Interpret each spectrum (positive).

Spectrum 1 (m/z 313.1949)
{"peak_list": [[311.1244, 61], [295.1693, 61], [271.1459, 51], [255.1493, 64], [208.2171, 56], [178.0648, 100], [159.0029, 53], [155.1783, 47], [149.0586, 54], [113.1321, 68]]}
Precursor loses C3H6 to 271.1459. By mass alone: 155.1783 C11H23+, 113.1321 C8H17+. Observed at 274 s.

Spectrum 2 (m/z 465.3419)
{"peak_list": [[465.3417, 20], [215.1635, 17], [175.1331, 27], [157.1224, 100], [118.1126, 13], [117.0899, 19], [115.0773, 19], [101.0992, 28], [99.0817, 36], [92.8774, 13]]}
Tentatively PPG (8), CC(O)COC(C)COC(C)COC(C)COC(C)COC(C)COC(C)COC(C)CO or a related isomer (C24H50O9, [M+H-H2O]+). Observed at 330 s.
Peak assignments: m/z 99.0817 C6H11O+; m/z 117.0899 C6H13O2+; m/z 157.1224 C9H17O2+; m/z 175.1331 C9H19O3+; m/z 215.1635 C12H23O3+; m/z 465.3417 C24H49O8+ precursor
Structure candidates, most likely first: PPG (8), CC(O)COC(C)COC(C)COC(C)COC(C)COC(C)COC(C)COC(C)CO as [M+H-H2O]+ 0.43; CCC(C)(C)C(=O)OCC(C)OCC(C)OCC(C)OCC(C)OCC(C)OCC(C)O as [M+H]+ 0.03; something else 0.54

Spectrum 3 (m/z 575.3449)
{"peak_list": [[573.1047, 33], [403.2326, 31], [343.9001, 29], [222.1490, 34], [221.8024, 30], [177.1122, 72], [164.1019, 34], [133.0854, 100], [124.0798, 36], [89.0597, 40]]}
By mass alone: 89.0597 C4H9O2+. Often a marker: 89.0597 (polyethylene glycol unit); isomers are possible. Observed at 251 s.

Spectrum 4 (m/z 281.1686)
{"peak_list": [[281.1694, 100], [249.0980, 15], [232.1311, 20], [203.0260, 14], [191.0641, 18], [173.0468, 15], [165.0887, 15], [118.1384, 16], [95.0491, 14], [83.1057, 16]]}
Not annotated. Observed at 352 s.

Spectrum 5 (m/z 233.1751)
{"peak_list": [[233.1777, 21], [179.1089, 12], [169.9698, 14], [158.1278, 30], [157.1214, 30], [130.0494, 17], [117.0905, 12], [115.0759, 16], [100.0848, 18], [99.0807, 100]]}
Best ion formula, uncertain: C12H25O4+. A better scan would help confirm this. Observed at 227 s.

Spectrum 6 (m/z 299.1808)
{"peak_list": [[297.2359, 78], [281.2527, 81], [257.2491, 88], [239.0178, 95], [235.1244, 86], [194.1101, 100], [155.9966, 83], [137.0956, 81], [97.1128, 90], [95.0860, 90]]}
By mass alone: 95.0860 C7H11+. Observed at 288 s.

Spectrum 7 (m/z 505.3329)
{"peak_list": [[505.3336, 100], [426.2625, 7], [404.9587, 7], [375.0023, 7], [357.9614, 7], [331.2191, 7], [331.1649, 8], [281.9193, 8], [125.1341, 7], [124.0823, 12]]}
Best ion formula, uncertain: C24H50NaO9+. This ion alone may not settle the call. Observed at 269 s.

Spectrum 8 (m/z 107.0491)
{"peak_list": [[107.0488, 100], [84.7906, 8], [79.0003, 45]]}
Best ion formula, uncertain: C7H7O+. Possibly formed in the source. Observed at 273 s.

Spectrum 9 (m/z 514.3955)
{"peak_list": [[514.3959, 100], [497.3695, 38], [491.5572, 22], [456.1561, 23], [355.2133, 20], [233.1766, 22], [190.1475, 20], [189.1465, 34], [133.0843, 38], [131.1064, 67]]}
Precursor loses NH3 to 497.3695. Observed at 316 s.

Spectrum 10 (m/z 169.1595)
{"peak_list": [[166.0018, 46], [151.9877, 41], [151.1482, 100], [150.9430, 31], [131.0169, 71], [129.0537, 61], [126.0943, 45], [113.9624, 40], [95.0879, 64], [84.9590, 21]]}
Best ion formula, uncertain: C11H21O+. Much of the strong signal is not assigned to this ion. Observed at 335 s.

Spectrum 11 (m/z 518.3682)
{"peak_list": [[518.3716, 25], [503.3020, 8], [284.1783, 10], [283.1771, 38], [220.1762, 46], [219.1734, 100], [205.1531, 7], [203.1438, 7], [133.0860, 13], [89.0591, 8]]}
Best ion formula, uncertain: C27H52NO8+. Observed at 336 s.
Peak assignments: m/z 203.1438 C14H19O+; m/z 219.1734 C15H23O+; m/z 518.3716 C27H52NO8+ precursor

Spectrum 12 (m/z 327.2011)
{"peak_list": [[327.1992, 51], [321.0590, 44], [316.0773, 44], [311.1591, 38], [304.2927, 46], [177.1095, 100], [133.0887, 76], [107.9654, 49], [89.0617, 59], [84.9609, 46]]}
Best ion formula, uncertain: C14H31O8+. Much of the strong signal is not assigned to this ion. Observed at 337 s.

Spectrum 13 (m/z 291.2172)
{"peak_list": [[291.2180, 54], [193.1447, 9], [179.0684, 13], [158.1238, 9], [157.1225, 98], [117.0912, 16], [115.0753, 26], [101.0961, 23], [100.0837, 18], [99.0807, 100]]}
Likely formula C15H30O5 ([M+H]+, ion C15H31O5+). Observed at 257 s.
Peak assignments: m/z 99.0807 C6H11O+; m/z 101.0961 C6H13O+; m/z 115.0753 C6H11O2+; m/z 117.0912 C6H13O2+; m/z 157.1225 C9H17O2+; m/z 193.1447 C9H21O4+; m/z 291.2180 C15H31O5+ precursor
Structure candidates for C15H30O5 [M+H]+, most likely first: C=CCOCC(C)OCC(C)OCC(C)OCC(C)O 0.30; C=CCOCC(CC)(CO)COCC(CC)(CO)CO 0.10; 2-[2-[2-(2-prop-2-enoxypropoxy)propoxy]propoxy]propan-1-ol, C=CCOC(C)COC(C)COC(C)COC(C)CO 0.06; something else 0.54

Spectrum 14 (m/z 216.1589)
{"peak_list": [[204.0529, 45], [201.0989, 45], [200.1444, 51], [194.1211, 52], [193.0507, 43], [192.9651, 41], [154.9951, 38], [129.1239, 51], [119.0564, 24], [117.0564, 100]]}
Best ion formula, uncertain: C11H22NO3+. Much of the strong signal is not assigned to this ion. Observed at 312 s.

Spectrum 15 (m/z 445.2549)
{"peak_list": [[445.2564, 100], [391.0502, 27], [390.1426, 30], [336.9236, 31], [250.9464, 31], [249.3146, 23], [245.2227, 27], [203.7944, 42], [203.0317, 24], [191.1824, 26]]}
Best ion formula, uncertain: C21H42KO7+. This ion alone may not settle the call. Much of the strong signal is not assigned to this ion. Observed at 311 s.

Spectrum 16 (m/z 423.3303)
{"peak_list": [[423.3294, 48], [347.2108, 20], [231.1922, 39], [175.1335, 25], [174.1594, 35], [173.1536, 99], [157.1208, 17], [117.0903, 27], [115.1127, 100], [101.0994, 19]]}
Ion formula C22H47O7+; adduct and structure open. A better scan would help confirm this. Observed at 351 s.

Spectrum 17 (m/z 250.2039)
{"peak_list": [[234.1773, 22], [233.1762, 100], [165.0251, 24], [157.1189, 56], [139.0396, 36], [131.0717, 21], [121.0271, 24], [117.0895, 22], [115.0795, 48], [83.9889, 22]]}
Best ion formula, uncertain: C12H28NO4+. A better scan would help confirm this. Much of the strong signal is not assigned to this ion. Observed at 224 s.

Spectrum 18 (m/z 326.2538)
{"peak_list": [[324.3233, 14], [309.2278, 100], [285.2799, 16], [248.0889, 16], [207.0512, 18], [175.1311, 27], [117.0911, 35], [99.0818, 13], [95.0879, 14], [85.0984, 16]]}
Ion formula C15H36NO6+; adduct and structure open. A better scan would help confirm this. Observed at 206 s.

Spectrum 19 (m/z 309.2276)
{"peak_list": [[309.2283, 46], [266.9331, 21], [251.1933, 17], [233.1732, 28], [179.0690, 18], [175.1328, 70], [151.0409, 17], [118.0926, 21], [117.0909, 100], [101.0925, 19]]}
Best ion formula, uncertain: C15H33O6+. This ion alone may not settle the call. Observed at 205 s.
Peak assignments: m/z 117.0909 C6H13O2+; m/z 175.1328 C9H19O3+; m/z 233.1732 C12H25O4+; m/z 309.2283 C15H33O6+ precursor

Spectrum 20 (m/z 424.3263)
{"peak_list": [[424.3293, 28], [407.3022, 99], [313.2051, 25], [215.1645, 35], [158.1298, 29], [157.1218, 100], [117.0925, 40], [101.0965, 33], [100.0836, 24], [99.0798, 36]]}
Ion formula C21H46NO7+; adduct and structure open. A better scan would help confirm this. Observed at 307 s.

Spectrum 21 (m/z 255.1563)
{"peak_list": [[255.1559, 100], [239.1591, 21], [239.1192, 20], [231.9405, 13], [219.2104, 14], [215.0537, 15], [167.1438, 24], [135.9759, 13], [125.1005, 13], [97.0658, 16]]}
Best ion formula, uncertain: C12H24NaO4+. This ion alone may not settle the call. Observed at 222 s.

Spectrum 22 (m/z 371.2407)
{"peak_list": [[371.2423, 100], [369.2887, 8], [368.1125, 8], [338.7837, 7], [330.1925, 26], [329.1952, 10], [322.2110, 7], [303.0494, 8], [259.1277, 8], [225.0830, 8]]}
Ion formula C18H36NaO6+; adduct and structure open. This ion alone may not settle the call. Observed at 281 s.

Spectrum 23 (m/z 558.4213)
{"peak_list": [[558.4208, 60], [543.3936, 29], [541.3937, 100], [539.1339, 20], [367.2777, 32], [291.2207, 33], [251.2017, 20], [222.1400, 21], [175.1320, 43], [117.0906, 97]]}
Best ion formula, uncertain: C27H60NO10+. This ion alone may not settle the call. Observed at 291 s.

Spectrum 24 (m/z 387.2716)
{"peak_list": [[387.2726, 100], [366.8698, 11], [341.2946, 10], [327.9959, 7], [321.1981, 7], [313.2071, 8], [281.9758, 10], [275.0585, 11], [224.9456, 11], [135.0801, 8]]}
Best ion formula, uncertain: C19H40NaO6+. This ion alone may not settle the call. Observed at 332 s.

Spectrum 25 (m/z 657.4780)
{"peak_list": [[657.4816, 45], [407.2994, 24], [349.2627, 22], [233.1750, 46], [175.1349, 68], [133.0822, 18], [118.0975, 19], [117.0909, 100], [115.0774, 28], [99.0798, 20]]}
[M+H]+ of C33H68O12; best candidate, uncertain: PPG (11), CC(O)COC(C)COC(C)COC(C)COC(C)COC(C)COC(C)COC(C)COC(C)COC(C)COC(C)CO. Much of the strong signal is not assigned to this ion. Observed at 329 s.

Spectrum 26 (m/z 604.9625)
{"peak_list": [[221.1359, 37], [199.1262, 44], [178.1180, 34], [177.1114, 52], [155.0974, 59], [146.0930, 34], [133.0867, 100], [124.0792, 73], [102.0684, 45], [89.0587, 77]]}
By mass alone: 89.0587 C4H9O2+. Often a marker: 89.0587 (polyethylene glycol unit); isomers are possible. Observed at 262 s.

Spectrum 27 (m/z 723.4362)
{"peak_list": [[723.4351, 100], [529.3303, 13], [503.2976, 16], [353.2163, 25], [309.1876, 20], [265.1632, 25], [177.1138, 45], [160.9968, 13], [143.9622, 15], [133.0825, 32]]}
Best ion formula, uncertain: C32H67O17+. This ion alone may not settle the call. Observed at 194 s.

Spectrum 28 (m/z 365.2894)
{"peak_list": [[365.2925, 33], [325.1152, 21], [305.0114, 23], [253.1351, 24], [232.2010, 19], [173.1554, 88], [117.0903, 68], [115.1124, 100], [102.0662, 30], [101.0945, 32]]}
Best ion formula, uncertain: C19H41O6+. Much of the strong signal is not assigned to this ion. Observed at 329 s.

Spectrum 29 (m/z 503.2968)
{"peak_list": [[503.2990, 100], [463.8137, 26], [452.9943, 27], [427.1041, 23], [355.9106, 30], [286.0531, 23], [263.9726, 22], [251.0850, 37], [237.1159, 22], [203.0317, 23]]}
Ion formula C24H48KO8+; adduct and structure open. This ion alone may not settle the call. Much of the strong signal is not assigned to this ion. Observed at 334 s.

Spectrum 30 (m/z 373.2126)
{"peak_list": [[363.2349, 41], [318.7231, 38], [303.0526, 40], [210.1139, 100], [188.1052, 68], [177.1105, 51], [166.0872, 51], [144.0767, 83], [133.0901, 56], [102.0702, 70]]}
Unknown. Observed at 195 s.

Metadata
Source given for the study: Homo sapiens
Acquired on: maXis
Preparation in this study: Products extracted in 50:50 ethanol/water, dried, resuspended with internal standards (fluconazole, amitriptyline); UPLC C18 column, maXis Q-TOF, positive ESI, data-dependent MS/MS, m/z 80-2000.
This injection: material: personal beauty product; method: UPLC-Q-TOF maXis positive mode
Data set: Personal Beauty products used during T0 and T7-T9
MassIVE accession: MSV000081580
